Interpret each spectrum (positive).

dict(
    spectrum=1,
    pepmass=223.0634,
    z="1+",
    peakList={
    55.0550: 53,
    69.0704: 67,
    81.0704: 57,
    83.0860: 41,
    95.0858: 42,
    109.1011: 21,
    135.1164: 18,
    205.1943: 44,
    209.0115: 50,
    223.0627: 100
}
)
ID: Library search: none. Formula: undetermined. Low-mass fragments fit 95.0858 C7H11+, 83.0860 C6H11+, 81.0704 C6H9+, 69.0704 C5H9+. Observed at 8.3 min.

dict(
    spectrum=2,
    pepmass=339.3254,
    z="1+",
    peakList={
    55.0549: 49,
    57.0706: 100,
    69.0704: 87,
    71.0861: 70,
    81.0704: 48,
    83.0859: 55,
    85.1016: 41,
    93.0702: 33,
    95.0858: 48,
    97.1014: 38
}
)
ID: Tentatively 8-hydroxydocosanoic acid, CCCCCCCCCCCCCCC(O)CCCCCCC(=O)O or a related isomer (C22H44O3, [M+H-H2O]+). Class: Fatty Acyls. Observed at 8.4 min.
Fragment ions: 55.0549: C4H7+; 57.0706: C4H9+; 69.0704: C5H9+; 71.0861: C5H11+; 81.0704: C6H9+; 83.0859: C6H11+; 85.1016: C6H13+; 93.0702: C7H9+; 95.0858: C7H11+; 97.1014: C7H13+

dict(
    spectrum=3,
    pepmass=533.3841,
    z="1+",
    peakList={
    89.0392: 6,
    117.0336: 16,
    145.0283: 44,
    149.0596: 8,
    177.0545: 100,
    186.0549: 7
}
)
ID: Likely COc1cc(C=CC(=O)OCCCCCCCCCCCCCCCCCCCCCC(=O)O)ccc1O or a close isomer (C32H52O6, [M+H]+). Class: Cinnamic acids and derivatives. Observed at 8.6 min.
Ranked candidates for C32H52O6 [M+H]+: COc1cc(C=CC(=O)OCCCCCCCCCCCCCCCCCCCCCC(=O)O)ccc1O, p=0.71; other, p=0.29
Fragment ions: 89.0392: C7H5+; 117.0336: C8H5O+; 145.0283: C9H5O2+; 149.0596: C9H9O2+; 177.0545: C10H9O3+

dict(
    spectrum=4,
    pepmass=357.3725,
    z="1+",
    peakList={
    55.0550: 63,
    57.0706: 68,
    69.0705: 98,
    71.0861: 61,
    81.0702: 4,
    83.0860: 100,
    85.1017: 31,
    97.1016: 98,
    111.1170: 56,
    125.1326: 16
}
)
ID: Ion C23H49O2+, likely [M+H]+ of C23H48O2; structure open. Observed at 9.0 min.
Ranked candidates for C23H48O2 [M+H]+: tricosane-1,13-diol, CCCCCCCCCCC(O)CCCCCCCCCCCCO, p=0.09; tricosane-1,12-diol, CCCCCCCCCCCC(O)CCCCCCCCCCCO, p=0.08; tricosane-1,23-diol, OCCCCCCCCCCCCCCCCCCCCCCCO, p=0.04; other, p=0.79
Fragment ions: 55.0550: C4H7+; 57.0706: C4H9+; 69.0705: C5H9+; 71.0861: C5H11+; 83.0860: C6H11+; 85.1017: C6H13+; 97.1016: C7H13+; 111.1170: C8H15+; 125.1326: C9H17+

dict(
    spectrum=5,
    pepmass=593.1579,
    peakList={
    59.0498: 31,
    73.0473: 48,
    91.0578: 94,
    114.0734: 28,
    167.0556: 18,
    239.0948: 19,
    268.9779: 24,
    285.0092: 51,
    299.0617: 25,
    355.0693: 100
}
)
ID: Likely siloxane background ion. Observed at 8.9 min.

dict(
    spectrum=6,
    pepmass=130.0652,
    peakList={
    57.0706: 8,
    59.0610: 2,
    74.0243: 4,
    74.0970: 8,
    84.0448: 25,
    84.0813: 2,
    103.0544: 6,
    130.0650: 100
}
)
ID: Best ion formula, uncertain: C9H8N+. Observed at 8.2 min.

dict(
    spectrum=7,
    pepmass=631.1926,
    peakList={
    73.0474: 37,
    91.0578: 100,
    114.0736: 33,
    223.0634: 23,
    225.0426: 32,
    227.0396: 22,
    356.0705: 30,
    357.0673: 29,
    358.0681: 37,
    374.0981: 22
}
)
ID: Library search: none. Formula: undetermined. Observed at 9.0 min.

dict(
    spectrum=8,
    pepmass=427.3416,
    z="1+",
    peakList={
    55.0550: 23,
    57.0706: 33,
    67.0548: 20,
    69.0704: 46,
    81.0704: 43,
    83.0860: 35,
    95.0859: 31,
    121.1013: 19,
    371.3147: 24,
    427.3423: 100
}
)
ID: Best ion formula, uncertain: C25H47O5+. Observed at 7.5 min.
Fragment ions: 55.0550: C4H7+; 57.0706: C4H9+; 67.0548: C5H7+; 69.0704: C5H9+; 81.0704: C6H9+; 83.0860: C6H11+; 95.0859: C7H11+; 121.1013: C9H13+; 371.3147: C22H43O4+ (C3H4O lost); 427.3423: precursor

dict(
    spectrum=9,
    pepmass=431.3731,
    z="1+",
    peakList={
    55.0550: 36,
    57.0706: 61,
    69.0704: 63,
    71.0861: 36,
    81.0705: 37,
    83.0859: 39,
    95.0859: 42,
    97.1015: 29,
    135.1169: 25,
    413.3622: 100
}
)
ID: Tentatively the lipid MG 22:0;O (C25H50O5, [M+H]+). Observed at 7.8 min.
Fragment ions: 55.0550: C4H7+; 57.0706: C4H9+; 69.0704: C5H9+; 71.0861: C5H11+; 81.0705: C6H9+; 83.0859: C6H11+; 95.0859: C7H11+; 97.1015: C7H13+; 135.1169: C10H15+; 413.3622: C25H49O4+ (H2O lost)

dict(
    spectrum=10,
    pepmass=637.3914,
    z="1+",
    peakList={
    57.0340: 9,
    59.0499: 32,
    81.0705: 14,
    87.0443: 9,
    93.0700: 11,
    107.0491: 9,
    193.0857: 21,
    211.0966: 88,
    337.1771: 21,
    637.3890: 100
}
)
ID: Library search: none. Formula: undetermined. Low-mass fragments fit 107.0491 C7H7O+, 93.0700 C7H9+, 87.0443 C4H7O2+, 81.0705 C6H9+, 57.0340 C3H5O+. Observed at 8.8 min.

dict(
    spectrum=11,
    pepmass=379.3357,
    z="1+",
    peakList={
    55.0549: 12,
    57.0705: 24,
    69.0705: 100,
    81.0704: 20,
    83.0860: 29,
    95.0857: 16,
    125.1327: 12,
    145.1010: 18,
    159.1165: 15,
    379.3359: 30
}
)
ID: Composition C28H43+; not identified further. A better scan would help confirm this. Observed at 8.2 min.
Ranked candidates: Ergosterol, CC(C)C(C)C=CC(C)C1CCC2C3=CC=C4CC(O)CCC4(C)C3CCC21C as [M+H-H2O]+, p=0.23; CC(C)C(C)C=CC(C)C1CCC2C3C(O)C=C4CC(O)CCC4(C)C3CCC12C as [M+H-2H2O]+, p=0.07; CC1=C(C=CC2=CCCC3(C)C2CCC3C(C)C=CC(C)C(C)C)CC(O)CC1 as [M+H-H2O]+, p=0.04; ergosta-7,22-diene-3beta,6beta-diol, CC(C)C(C)C=CC(C)C1CCC2C3=CC(O)C4CC(O)CCC4(C)C3CCC21C as [M+H-2H2O]+, p=0.03; other, p=0.63
Fragment ions: 55.0549: C4H7+; 57.0705: C4H9+; 69.0705: C5H9+; 81.0704: C6H9+; 83.0860: C6H11+; 95.0857: C7H11+; 125.1327: C9H17+; 145.1010: C11H13+; 159.1165: C12H15+; 379.3359: precursor

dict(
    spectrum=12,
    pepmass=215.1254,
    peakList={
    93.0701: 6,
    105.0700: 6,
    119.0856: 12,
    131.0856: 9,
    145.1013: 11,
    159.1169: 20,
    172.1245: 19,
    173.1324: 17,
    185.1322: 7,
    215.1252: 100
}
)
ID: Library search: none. Formula: undetermined. Observed at 8.7 min.

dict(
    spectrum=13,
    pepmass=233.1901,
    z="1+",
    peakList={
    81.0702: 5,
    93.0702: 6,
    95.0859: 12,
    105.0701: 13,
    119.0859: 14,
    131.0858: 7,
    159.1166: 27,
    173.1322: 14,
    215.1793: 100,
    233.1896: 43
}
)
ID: Best ion formula, uncertain: C16H25O+. This spectrum alone may not be enough to confirm it. Observed at 8.4 min.
Fragment ions: 81.0702: C6H9+; 93.0702: C7H9+; 95.0859: C7H11+; 105.0701: C8H9+; 119.0859: C9H11+; 131.0858: C10H11+; 159.1166: C12H15+ (C4H10O lost); 173.1322: C13H17+ (C3H8O lost); 215.1793: C16H23+ (H2O lost); 233.1896: precursor

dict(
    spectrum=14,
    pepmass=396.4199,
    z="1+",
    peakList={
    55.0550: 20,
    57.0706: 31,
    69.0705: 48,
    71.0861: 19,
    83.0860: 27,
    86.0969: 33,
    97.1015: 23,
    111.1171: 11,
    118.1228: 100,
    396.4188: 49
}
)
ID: Ion C26H54NO+, likely [M+H]+ of C26H53NO; structure open. Class: Prenol lipids. Observed at 8.3 min.
Fragment ions: 55.0550: C4H7+; 57.0706: C4H9+; 69.0705: C5H9+; 71.0861: C5H11+; 83.0860: C6H11+; 86.0969: C5H12N+; 97.1015: C7H13+; 111.1171: C8H15+; 118.1228: C6H16NO+; 396.4188: precursor

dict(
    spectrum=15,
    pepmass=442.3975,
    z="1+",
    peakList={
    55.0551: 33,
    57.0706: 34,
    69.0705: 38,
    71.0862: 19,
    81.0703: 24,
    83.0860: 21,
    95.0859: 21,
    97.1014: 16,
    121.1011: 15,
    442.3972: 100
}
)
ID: Tentatively the lipid MG 24:1 (C27H52O4, [M+H]+). What was isolated is the M+1 isotope of that ion. Observed at 8.5 min.

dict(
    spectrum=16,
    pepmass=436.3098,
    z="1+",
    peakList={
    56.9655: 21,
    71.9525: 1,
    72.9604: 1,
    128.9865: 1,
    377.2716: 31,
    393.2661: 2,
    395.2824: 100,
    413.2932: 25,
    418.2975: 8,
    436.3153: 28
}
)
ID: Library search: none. Candidate ion formulas, none certain: C22H46NO5S+, score 0.24. Observed at 8.3 min.

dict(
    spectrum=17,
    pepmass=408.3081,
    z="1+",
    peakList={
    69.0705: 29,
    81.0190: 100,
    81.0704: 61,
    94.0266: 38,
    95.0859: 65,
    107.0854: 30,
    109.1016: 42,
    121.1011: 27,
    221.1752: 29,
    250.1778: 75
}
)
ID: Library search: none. Formula: undetermined. Low-mass fragments fit 121.1011 C9H13+, 109.1016 C8H13+, 107.0854 C8H11+, 95.0859 C7H11+, 81.0704 C6H9+, 69.0705 C5H9+. Observed at 8.4 min.

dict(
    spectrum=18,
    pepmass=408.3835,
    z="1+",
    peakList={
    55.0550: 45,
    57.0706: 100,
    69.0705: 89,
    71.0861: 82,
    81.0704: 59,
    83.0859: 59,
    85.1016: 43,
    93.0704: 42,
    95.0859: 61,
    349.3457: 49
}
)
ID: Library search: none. Formula: undetermined. Low-mass fragments fit 95.0859 C7H11+, 93.0704 C7H9+, 85.1016 C6H13+, 83.0859 C6H11+, 81.0704 C6H9+, 71.0861 C5H11+, 69.0705 C5H9+. Observed at 8.9 min.

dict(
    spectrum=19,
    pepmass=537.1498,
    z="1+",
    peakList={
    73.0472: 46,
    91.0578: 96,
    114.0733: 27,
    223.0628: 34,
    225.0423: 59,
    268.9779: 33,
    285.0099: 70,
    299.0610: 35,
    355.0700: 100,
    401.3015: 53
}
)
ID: Likely siloxane background ion. Observed at 8.4 min.

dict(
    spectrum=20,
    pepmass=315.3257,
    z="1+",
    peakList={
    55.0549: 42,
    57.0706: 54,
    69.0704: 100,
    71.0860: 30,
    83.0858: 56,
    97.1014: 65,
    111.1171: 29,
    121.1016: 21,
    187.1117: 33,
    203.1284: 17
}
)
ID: Best ion formula, uncertain: C20H43O2+. Observed at 8.0 min.
Fragment ions: 55.0549: C4H7+; 57.0706: C4H9+; 69.0704: C5H9+; 71.0860: C5H11+; 83.0858: C6H11+; 97.1014: C7H13+; 111.1171: C8H15+

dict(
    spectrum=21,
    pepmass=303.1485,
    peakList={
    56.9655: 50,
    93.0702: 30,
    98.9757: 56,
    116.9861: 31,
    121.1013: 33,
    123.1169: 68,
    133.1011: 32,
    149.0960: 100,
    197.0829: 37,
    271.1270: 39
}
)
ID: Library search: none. Formula: undetermined. Low-mass fragments fit 149.0960 C10H13O+, 133.1011 C10H13+, 123.1169 C9H15+, 121.1013 C9H13+, 93.0702 C7H9+. Observed at 7.5 min.

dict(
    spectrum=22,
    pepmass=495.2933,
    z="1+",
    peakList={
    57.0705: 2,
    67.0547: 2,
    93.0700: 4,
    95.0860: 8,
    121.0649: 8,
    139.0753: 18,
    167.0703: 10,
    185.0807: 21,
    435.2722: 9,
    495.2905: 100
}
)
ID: Best ion formula, uncertain: C25H44NaO8+. Observed at 7.9 min.
Fragment ions: 57.0705: C4H9+; 67.0547: C5H7+; 93.0700: C7H9+; 95.0860: C7H11+; 121.0649: C8H9O+; 139.0753: C8H11O2+; 167.0703: C9H11O3+; 185.0807: C9H13O4+; 435.2722: C23H40NaO6+ (C2H4O2 lost); 495.2905: precursor

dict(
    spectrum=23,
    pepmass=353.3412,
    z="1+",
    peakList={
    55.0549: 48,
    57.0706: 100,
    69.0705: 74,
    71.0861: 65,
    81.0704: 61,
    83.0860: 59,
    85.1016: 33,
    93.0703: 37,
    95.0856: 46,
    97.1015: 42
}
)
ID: Probably FA 23:1, C23H44O2, as [M+H]+. Observed at 8.6 min.
Fragment ions: 55.0549: C4H7+; 57.0706: C4H9+; 69.0705: C5H9+; 71.0861: C5H11+; 81.0704: C6H9+; 83.0860: C6H11+; 85.1016: C6H13+; 93.0703: C7H9+; 95.0856: C7H11+; 97.1015: C7H13+

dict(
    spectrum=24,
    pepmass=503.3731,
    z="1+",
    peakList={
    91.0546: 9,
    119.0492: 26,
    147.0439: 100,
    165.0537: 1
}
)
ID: Best ion formula, uncertain: C31H51O5+. Observed at 9.0 min.
Fragment ions: 91.0546: C7H7+; 119.0492: C8H7O+; 147.0439: C9H7O2+

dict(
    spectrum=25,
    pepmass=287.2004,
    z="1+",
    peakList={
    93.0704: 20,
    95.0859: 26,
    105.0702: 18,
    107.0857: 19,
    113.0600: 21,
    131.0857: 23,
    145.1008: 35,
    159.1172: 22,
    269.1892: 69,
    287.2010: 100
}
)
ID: Composition C19H27O2+; not identified further. Observed at 8.8 min.
Ranked candidates for C19H26O2 [M+H]+: CC12CCC3C(CC=C4CCCCC43C)C1CC(=O)C2=O, p=0.06; CC12CCC3C(CC=C4CCCC(=O)C43C)C1CCC2=O, p=0.04; other, p=0.90
Fragment ions: 93.0704: C7H9+; 95.0859: C7H11+; 105.0702: C8H9+; 107.0857: C8H11+; 113.0600: C6H9O2+; 131.0857: C10H11+; 145.1008: C11H13+; 159.1172: C12H15+; 287.2010: precursor

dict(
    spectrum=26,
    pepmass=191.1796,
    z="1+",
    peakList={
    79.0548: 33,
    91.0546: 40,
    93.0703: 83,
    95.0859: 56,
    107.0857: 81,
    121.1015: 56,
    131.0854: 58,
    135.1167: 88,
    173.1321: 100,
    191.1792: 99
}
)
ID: Composition C14H23+; not identified further. Observed at 8.2 min.
Fragment ions: 79.0548: C6H7+; 91.0546: C7H7+; 93.0703: C7H9+ (C7H14 lost); 95.0859: C7H11+ (C7H12 lost); 107.0857: C8H11+ (C6H12 lost); 121.1015: C9H13+ (C5H10 lost); 135.1167: C10H15+ (C4H8 lost); 191.1792: precursor

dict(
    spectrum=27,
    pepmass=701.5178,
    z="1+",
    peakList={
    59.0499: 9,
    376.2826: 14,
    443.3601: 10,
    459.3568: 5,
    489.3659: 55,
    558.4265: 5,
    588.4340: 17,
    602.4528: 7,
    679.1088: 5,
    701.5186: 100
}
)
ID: Best ion formula, uncertain: C38H70N4NaO6+. Observed at 9.0 min.
Fragment ions: 59.0499: C3H7O+; 376.2826: C21H39NNaO3+; 588.4340: C32H59N3NaO5+; 701.5186: precursor

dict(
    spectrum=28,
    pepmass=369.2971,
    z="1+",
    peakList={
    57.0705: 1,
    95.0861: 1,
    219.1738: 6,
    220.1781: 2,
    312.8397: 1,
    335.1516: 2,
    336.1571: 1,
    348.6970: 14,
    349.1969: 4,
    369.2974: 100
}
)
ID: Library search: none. Formula: undetermined. Low-mass fragments fit 95.0861 C7H11+, 57.0705 C4H9+. Observed at 8.0 min.

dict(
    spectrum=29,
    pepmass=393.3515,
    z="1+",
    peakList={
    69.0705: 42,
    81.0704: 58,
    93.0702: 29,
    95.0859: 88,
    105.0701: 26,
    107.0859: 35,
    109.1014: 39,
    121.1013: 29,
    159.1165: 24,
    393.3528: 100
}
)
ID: Best ion formula, uncertain: C29H45+. Observed at 8.5 min.
Fragment ions: 69.0705: C5H9+; 81.0704: C6H9+; 93.0702: C7H9+; 95.0859: C7H11+; 105.0701: C8H9+; 107.0859: C8H11+; 109.1014: C8H13+; 121.1013: C9H13+; 159.1165: C12H15+; 393.3528: precursor

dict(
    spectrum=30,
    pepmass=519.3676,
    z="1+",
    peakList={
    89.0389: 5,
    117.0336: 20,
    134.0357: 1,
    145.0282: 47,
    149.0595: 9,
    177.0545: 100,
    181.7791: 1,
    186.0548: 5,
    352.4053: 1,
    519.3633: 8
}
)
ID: Best ion formula, uncertain: C31H51O6+. Observed at 8.9 min.
Fragment ions: 89.0389: C7H5+; 117.0336: C8H5O+; 145.0282: C9H5O2+; 149.0595: C9H9O2+; 177.0545: C10H9O3+; 519.3633: precursor

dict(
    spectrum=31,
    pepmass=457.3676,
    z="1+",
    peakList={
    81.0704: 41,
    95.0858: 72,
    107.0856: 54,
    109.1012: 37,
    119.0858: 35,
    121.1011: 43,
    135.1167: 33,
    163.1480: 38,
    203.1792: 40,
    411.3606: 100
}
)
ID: Ion C30H49O3+, likely [M+H]+ of C30H48O3; structure open. Class: Prenol lipids. Observed at 7.9 min.
Ranked candidates for C30H48O3 [M+H]+: Oleanolic acid, CC1(C)CCC2(C(=O)O)CCC3(C)C(=CCC4C5(C)CCC(O)C(C)(C)C5CCC43C)C2C1, p=0.30; Ursolic acid, CC1CCC2(C(=O)O)CCC3(C)C(=CCC4C5(C)CCC(O)C(C)(C)C5CCC43C)C2C1C, p=0.15; CC(C)=C1CCC2(C(=O)O)CCC3(C)C(CCC4C5(C)CCC(O)C(C)(C)C5CCC43C)C12, p=0.08; 28-oxoallobetulin, CC1(C)CCC23CCC4(C)C(CCC5C6(C)CCC(O)C(C)(C)C6CCC54C)C2C1OC3=O, p=0.04; Maprounic acid, CC1(C)CCC2(C(=O)O)CC=C3C(C)(CCC4C3(C)CCC3C(C)(C)C(O)CCC43C)C2C1, p=0.03; other, p=0.40
Fragment ions: 81.0704: C6H9+; 95.0858: C7H11+; 107.0856: C8H11+; 109.1012: C8H13+; 119.0858: C9H11+; 121.1011: C9H13+; 135.1167: C10H15+; 163.1480: C12H19+; 203.1792: C15H23+

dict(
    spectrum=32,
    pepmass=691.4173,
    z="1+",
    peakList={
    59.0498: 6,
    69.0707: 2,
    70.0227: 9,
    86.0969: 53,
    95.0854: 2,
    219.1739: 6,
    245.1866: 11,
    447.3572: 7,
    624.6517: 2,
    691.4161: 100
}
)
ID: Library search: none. Candidate ion formulas, none certain: C37H59N2O10+, score 0.08. Low-mass fragments fit 86.0969 C5H12N+, 59.0498 C3H7O+. Commonly read as 86.0969 (leucine or isoleucine immonium), though other structures fit. Observed at 8.8 min.

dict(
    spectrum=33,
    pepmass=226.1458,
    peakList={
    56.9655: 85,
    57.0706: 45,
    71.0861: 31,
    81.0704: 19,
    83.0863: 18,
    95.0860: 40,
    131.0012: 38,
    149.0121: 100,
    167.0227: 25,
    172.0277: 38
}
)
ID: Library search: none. Formula: undetermined. Low-mass fragments fit 95.0860 C7H11+, 81.0704 C6H9+, 71.0861 C5H11+, 57.0706 C4H9+. Observed at 7.8 min.

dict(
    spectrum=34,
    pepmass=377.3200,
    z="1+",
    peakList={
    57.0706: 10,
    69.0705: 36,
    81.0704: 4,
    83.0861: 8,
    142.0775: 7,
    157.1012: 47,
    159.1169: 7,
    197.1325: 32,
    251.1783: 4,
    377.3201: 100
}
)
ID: Ion C28H41+, likely [M+H-2H2O]+ of C28H44O2; structure open. Class: Steroids and steroid derivatives. Observed at 8.4 min.
Ranked candidates for C28H44O2 [M+H-2H2O]+: 5,6-Epoxyergosterol, CC(C)C(C)C=CC(C)C1CCC2C3=CC4OC45CC(O)CCC5(C)C3CCC21C, p=0.09; CC(C)C(C)C=CC(C)C1CCC2C3=CCC4(O)CC(O)CCC4(C)C3=CCC21C (in silico), p=0.04; CC(C)C(C)C=CC(C)C1CCC2C3=CC(O)C4=CC(O)CCC4(C)C3CCC21C (in silico), p=0.04; other, p=0.83
Fragment ions: 57.0706: C4H9+; 69.0705: C5H9+; 81.0704: C6H9+; 83.0861: C6H11+; 142.0775: C11H10+•; 157.1012: C12H13+; 159.1169: C12H15+; 197.1325: C15H17+; 377.3201: precursor

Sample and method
Mass spectrometer: Q Exactive Plus
Study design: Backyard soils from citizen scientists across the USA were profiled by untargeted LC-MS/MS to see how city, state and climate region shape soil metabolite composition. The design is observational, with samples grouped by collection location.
Sample metadata: state: OK; setting: city: Oklahoma City; method: C18 reverse phase, positive mode, Q Exactive Plus; material: backyard soil; extract: methanol/dichloromethane/ethyl acetate/acetonitrile 1:1:1:1
Project: Universtiy of Oklahoma USA soils 2019
MassIVE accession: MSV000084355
